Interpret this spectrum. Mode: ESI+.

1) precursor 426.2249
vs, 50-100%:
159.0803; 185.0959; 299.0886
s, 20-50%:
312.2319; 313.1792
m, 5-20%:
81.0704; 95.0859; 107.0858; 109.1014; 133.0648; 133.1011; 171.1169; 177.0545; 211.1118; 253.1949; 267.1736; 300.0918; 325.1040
Small ions: 159.0803 C11H11O+, 109.1014 C8H13+, 107.0858 C8H11+, 95.0859 C7H11+, 81.0704 C6H9+. Elutes at 9.0 min.

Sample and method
Source given for the study: environmental samples
Acquired on: Q Exactive HF
Preparation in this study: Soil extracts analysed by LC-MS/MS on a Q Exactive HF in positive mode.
Method: positive mode LC-MS/MS, Q Exactive HF
Setting: forest
Material: forest soil
Title: Tuebingen Forest Soil Meta-Metabolome
MassIVE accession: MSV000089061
